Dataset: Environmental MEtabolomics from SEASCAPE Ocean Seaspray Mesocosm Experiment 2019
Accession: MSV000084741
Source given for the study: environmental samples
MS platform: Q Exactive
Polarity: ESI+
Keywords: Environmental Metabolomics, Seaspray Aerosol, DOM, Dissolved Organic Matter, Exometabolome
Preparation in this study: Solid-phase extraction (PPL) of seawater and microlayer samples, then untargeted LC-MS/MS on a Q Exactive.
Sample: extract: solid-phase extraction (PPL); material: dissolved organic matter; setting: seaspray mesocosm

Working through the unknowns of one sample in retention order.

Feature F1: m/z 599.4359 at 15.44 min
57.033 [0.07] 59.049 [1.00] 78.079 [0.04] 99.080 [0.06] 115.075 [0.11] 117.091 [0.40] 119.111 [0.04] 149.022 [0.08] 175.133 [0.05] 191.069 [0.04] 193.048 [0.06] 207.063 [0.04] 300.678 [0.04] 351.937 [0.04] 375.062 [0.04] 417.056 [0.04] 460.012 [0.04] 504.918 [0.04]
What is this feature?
Likely PPG (10), CC(O)COC(C)COC(C)COC(C)COC(C)COC(C)COC(C)COC(C)COC(C)COC(C)CO (C30H62O11, [M+H]+). Class: Organooxygen compounds. Confidence 0.71.
Ranked candidates for C30H62O11 [M+H]+: PPG (10), CC(O)COC(C)COC(C)COC(C)COC(C)COC(C)COC(C)COC(C)COC(C)COC(C)CO, p=71%; CC(O)COC(C)COC(C)COC(C)COC(C)COCC(C)OCC(C)OCC(C)OCC(C)OCC(C)O, p=5%; something else, p=24%
Peak assignments: m/z 57.033 C3H5O+; m/z 59.049 C3H7O+; m/z 99.080 C6H11O+; m/z 115.075 C6H11O2+; m/z 117.091 C6H13O2+; m/z 149.022 C8H5O3+; m/z 175.133 C9H19O3+

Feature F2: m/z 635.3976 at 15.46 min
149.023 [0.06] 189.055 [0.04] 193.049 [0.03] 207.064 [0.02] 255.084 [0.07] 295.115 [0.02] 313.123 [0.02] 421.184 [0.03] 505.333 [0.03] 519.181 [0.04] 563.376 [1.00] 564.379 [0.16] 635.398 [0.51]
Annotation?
C30H60NaO12+; most likely C30H60O12 as [M+Na]+. No structure assigned. This scan alone may not settle the call. Confidence 0.89.
Peak assignments: m/z 149.023 C8H5O3+; m/z 563.376 C27H56NaO10+ (C3H4O2 lost); m/z 635.398 precursor

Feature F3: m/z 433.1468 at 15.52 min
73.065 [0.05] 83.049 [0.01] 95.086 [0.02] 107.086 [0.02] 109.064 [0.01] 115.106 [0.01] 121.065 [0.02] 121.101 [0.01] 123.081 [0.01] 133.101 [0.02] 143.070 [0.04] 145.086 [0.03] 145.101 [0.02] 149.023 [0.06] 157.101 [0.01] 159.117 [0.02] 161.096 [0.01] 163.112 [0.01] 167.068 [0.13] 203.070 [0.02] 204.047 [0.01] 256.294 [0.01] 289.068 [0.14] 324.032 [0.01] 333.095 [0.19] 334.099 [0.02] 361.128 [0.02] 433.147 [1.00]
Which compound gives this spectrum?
Tentative composition C20H26NaO9+. Confidence 0.66.
Peak assignments: m/z 73.065 C4H9O+; m/z 83.049 C5H7O+; m/z 95.086 C7H11+; m/z 107.086 C8H11+; m/z 109.064 C7H9O+; m/z 121.065 C8H9O+; m/z 121.101 C9H13+; m/z 123.081 C8H11O+; m/z 133.101 C10H13+; m/z 143.070 C7H11O3+; m/z 145.086 C7H13O3+; m/z 145.101 C11H13+; m/z 149.023 C8H5O3+; m/z 157.101 C12H13+; m/z 159.117 C12H15+; m/z 161.096 C11H13O+; m/z 163.112 C11H15O+; m/z 167.068 C7H12NaO3+; m/z 203.070 C12H11O3+; m/z 289.068 C13H14NaO6+; m/z 333.095 C15H18NaO7+; m/z 361.128 C19H21O7+ (CH5NaO2 lost); m/z 433.147 precursor

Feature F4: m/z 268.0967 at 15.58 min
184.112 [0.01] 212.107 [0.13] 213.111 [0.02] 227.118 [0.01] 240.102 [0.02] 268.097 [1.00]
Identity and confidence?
Composition C16H14NO3+; not identified further. Class: Coumarins and derivatives. Confidence 0.98.
Ranked candidates for C16H15NO4 [M+H-H2O]+: Coumarin 343, O=C(O)c1cc2cc3c4c(c2oc1=O)CCCN4CCC3, p=30%; something else, p=70%
Peak assignments: m/z 184.112 C13H14N+ (C3O3 lost); m/z 212.107 C14H14NO+ (C2O2 lost); m/z 240.102 C15H14NO2+ (CO lost); m/z 268.097 precursor

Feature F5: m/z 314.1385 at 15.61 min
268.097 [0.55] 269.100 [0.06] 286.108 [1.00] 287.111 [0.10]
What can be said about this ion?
Likely Coumarin 314, CCOC(=O)c1cc2cc3c4c(c2oc1=O)CCCN4CCC3 (C18H19NO4, [M+H]+). Confidence 0.86.
Ranked candidates for C18H19NO4 [M+H]+: Coumarin 314, CCOC(=O)c1cc2cc3c4c(c2oc1=O)CCCN4CCC3, p=86%; something else, p=14%
Peak assignments: m/z 268.097 C16H14NO3+ (C2H6O lost); m/z 286.108 C16H16NO4+ (C2H4 lost)

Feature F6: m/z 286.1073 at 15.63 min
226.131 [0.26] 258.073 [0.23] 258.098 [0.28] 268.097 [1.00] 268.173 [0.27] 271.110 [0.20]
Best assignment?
[M+H]+ of C16H15NO4; best candidate, uncertain: Coumarin 343, O=C(O)c1cc2cc3c4c(c2oc1=O)CCCN4CCC3.

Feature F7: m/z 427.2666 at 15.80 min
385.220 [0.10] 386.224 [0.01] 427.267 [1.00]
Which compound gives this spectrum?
C21H40NaO7+; most likely C21H40O7 as [M+Na]+. No structure assigned. This ion alone may not settle the call. Confidence 0.86.
Peak assignments: m/z 385.220 C18H34NaO7+ (C3H6 lost); m/z 427.267 precursor

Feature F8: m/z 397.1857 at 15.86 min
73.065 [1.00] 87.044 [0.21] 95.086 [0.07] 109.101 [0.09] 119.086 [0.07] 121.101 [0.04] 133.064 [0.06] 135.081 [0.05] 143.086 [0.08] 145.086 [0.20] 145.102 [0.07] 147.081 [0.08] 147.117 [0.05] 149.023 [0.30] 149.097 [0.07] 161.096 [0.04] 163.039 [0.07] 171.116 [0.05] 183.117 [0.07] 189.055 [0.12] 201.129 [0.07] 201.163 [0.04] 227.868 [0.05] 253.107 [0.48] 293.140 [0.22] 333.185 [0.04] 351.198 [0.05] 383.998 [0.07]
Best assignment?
C20H29O8+; most likely C20H28O8 as [M+H]+. No structure assigned. Confidence 0.72.
Peak assignments: m/z 73.065 C4H9O+; m/z 87.044 C4H7O2+; m/z 95.086 C7H11+; m/z 109.101 C8H13+; m/z 119.086 C9H11+; m/z 121.101 C9H13+; m/z 133.064 C9H9O+; m/z 135.081 C9H11O+; m/z 143.086 C11H11+; m/z 145.086 C7H13O3+; m/z 145.102 C11H13+; m/z 147.081 C10H11O+; m/z 147.117 C11H15+; m/z 149.023 C8H5O3+; m/z 149.097 C10H13O+; m/z 161.096 C11H13O+; m/z 163.039 C9H7O3+; m/z 171.116 C13H15+; m/z 183.117 C14H15+; m/z 189.055 C11H9O3+; m/z 201.163 C15H21+; m/z 253.107 C13H17O5+

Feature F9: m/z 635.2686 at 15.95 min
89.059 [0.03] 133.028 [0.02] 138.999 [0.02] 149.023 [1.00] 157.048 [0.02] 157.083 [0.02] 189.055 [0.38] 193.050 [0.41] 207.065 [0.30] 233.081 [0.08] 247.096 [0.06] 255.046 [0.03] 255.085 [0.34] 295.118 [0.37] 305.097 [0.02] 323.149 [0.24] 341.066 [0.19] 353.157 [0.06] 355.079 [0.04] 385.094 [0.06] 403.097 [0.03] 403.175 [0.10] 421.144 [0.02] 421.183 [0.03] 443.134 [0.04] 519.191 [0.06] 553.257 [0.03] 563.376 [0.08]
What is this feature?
C32H43O13+; most likely C32H42O13 as [M+H]+. No structure assigned. This ion alone may not settle the call. Confidence 0.79.
Peak assignments: m/z 149.023 C8H5O3+; m/z 189.055 C11H9O3+; m/z 193.050 C10H9O4+; m/z 207.065 C11H11O4+; m/z 233.081 C13H13O4+; m/z 247.096 C14H15O4+; m/z 255.085 C12H15O6+; m/z 295.118 C15H19O6+; m/z 323.149 C17H23O6+; m/z 341.066 C18H13O7+; m/z 403.175 C22H27O7+

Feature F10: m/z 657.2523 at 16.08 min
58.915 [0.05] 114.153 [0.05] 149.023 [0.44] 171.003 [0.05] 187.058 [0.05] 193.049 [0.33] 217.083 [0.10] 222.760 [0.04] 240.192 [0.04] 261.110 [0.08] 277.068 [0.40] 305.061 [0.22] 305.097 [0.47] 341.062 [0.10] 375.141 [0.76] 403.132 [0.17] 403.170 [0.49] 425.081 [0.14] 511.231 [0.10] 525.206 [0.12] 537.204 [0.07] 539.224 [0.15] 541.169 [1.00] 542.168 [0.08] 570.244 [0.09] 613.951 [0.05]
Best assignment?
C32H42NaO13+; most likely C32H42O13 as [M+Na]+. No structure assigned.

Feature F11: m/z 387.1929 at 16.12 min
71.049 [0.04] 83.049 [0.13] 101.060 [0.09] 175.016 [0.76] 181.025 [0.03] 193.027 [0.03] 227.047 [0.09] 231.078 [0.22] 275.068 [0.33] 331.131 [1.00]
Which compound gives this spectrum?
Neutral losses: C4H8 to 331.131. Candidate ion formulas, none certain: C19H32O6P+, score 0.62; C24H28NaO3+, score 0.11. If right, neutral C19H31O6P, [M+H]+. If C19H32O6P+: assigned ions: 331.131 C15H24O6P+, 275.068 C11H16O6P+, 231.078 C10H16O4P+, 227.047 C10H12O4P+, 175.016 C6H8O4P+, 101.060 C5H9O2+, 83.049 C5H7O+, 71.049 C4H7O+.

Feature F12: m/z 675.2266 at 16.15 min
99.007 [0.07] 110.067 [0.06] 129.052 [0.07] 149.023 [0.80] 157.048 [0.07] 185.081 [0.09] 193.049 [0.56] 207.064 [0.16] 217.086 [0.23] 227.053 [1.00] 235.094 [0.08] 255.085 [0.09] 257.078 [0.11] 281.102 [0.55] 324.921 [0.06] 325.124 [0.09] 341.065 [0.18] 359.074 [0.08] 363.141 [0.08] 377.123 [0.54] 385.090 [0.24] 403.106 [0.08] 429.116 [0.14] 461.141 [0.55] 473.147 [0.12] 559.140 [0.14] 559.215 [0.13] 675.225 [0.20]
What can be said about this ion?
C31H40NaO15+; most likely C31H40O15 as [M+Na]+. No structure assigned. This scan alone may not settle the call. Confidence 0.72.
Peak assignments: m/z 99.007 C4H3O3+; m/z 129.052 C4H10NaO3+; m/z 149.023 C8H5O3+; m/z 185.081 C9H13O4+; m/z 193.049 C10H9O4+; m/z 207.064 C11H11O4+; m/z 217.086 C13H13O3+; m/z 227.053 C8H12NaO6+; m/z 235.094 C11H16NaO4+; m/z 255.085 C12H15O6+; m/z 257.078 C13H14NaO4+; m/z 281.102 C14H17O6+; m/z 341.065 C18H13O7+; m/z 359.074 C16H16NaO8+; m/z 363.141 C17H24NaO7+; m/z 377.123 C19H21O8+; m/z 385.090 C20H17O8+; m/z 403.106 C11H24NaO14+; m/z 429.116 C20H22NaO9+; m/z 461.141 C21H26NaO10+; m/z 473.147 C15H30NaO15+; m/z 559.140 C25H28NaO13+; m/z 675.225 precursor

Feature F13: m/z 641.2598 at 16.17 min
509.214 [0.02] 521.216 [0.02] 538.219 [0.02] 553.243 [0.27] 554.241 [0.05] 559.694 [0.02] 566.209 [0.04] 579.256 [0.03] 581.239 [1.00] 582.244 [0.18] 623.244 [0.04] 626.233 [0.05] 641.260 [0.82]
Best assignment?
C35H37N4O8+; most likely C35H36N4O8 as [M+H]+. No structure assigned. Class: Tetrapyrroles and derivatives. Confidence 0.80.
Peak assignments: m/z 553.243 C32H33N4O5+ (C3H4O3 lost); m/z 581.239 C33H33N4O6+ (C2H4O2 lost); m/z 641.260 precursor

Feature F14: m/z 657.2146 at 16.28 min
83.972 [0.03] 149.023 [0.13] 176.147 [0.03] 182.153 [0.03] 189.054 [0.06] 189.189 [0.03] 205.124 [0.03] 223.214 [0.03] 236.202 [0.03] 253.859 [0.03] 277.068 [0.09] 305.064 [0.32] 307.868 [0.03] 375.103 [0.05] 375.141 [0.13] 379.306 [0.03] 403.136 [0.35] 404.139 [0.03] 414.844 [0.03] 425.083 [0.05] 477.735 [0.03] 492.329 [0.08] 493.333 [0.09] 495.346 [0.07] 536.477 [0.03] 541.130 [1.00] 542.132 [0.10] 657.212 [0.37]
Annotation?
C31H38NaO14+; most likely C31H38O14 as [M+Na]+. No structure assigned. Confidence 0.77.
Peak assignments: m/z 149.023 C8H5O3+; m/z 189.054 C11H9O3+; m/z 277.068 C12H14NaO6+; m/z 305.064 C13H14NaO7+; m/z 375.141 C18H24NaO7+; m/z 403.136 C19H24NaO8+; m/z 425.083 C20H18NaO9+; m/z 541.130 C25H26NaO12+; m/z 657.212 precursor

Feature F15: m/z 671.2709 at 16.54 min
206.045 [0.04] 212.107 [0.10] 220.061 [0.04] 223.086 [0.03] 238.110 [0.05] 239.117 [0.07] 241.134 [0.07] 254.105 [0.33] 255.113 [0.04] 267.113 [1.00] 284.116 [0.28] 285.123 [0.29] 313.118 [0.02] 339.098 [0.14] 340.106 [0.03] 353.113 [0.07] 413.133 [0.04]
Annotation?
Tentative composition C36H39N4O9+. Confidence 0.58.
Peak assignments: m/z 212.107 C14H14NO+; m/z 239.117 C15H15N2O+; m/z 241.134 C15H17N2O+; m/z 254.105 C15H14N2O2+•; m/z 255.113 C15H15N2O2+; m/z 267.113 C16H15N2O2+; m/z 284.116 C16H16N2O3+•; m/z 285.123 C16H17N2O3+; m/z 339.098 C18H15N2O5+; m/z 353.113 C19H17N2O5+; m/z 413.133 C21H21N2O7+

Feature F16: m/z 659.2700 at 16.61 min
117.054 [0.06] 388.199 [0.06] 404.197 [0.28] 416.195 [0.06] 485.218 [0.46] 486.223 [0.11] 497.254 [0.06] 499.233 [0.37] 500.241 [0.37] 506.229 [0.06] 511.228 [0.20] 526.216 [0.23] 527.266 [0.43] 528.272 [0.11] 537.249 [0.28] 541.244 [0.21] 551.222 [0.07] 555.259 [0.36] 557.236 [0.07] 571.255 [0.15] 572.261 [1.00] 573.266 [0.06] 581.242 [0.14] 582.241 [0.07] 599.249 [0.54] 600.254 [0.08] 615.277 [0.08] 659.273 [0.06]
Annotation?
C35H39N4O9+; most likely C35H38N4O9 as [M+H]+. No structure assigned. Confidence 0.75.
Peak assignments: m/z 404.197 C24H26N3O3+; m/z 506.229 C28H32N3O6+; m/z 526.216 C27H32N3O8+; m/z 527.266 C31H35N4O4+; m/z 571.255 C32H35N4O6+ (C3H4O3 lost); m/z 599.249 C33H35N4O7+ (C2H4O2 lost); m/z 659.273 precursor

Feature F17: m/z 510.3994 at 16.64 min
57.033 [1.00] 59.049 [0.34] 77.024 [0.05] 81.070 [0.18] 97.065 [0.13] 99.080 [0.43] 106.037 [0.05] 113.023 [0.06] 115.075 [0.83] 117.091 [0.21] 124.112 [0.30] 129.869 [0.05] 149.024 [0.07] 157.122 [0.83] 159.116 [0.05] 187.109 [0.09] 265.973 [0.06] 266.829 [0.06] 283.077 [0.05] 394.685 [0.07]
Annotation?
Tentative composition C26H56NO8+. Confidence 0.74.
Peak assignments: m/z 57.033 C3H5O+; m/z 59.049 C3H7O+; m/z 81.070 C6H9+; m/z 97.065 C6H9O+; m/z 99.080 C6H11O+; m/z 113.023 C5H5O3+; m/z 115.075 C6H11O2+; m/z 117.091 C6H13O2+; m/z 149.024 C8H5O3+; m/z 157.122 C9H17O2+; m/z 159.116 C12H15+

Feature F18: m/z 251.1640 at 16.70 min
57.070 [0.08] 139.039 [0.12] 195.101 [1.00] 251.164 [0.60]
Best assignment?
[M+H]+ of C15H22O3; best candidate, uncertain: 3,5-Di-Tert-Butyl-4-Hydroxybenzoic Acid, CC(C)(C)c1cc(C(=O)O)cc(C(C)(C)C)c1O. Class: Benzene and substituted derivatives. Confidence 0.57.
Ranked candidates for C15H22O3 [M+H]+: 3,5-Di-Tert-Butyl-4-Hydroxybenzoic Acid, CC(C)(C)c1cc(C(=O)O)cc(C(C)(C)C)c1O, p=57%; something else, p=43%
Peak assignments: m/z 57.070 C4H9+; m/z 139.039 C7H7O3+; m/z 195.101 C11H15O3+ (C4H8 lost); m/z 251.164 precursor

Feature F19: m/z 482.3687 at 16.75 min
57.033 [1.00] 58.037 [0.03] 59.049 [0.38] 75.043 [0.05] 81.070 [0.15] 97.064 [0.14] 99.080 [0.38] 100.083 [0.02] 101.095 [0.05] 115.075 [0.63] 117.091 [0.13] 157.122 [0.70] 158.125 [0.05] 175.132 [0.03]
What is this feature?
C24H52NO8+; most likely C24H48O8 as [M+NH4]+. No structure assigned. Class: Organooxygen compounds. Confidence 0.89.
Ranked candidates for C24H48O8 [M+NH4]+: C=CCOCC(C)OCC(C)OCC(C)OCC(C)OCC(C)OCC(C)OCC(C)O (in silico), p=22%; something else, p=78%
Peak assignments: m/z 57.033 C3H5O+; m/z 59.049 C3H7O+; m/z 75.043 C3H7O2+; m/z 81.070 C6H9+; m/z 97.064 C6H9O+; m/z 99.080 C6H11O+; m/z 101.095 C6H13O+; m/z 115.075 C6H11O2+; m/z 117.091 C6H13O2+; m/z 157.122 C9H17O2+
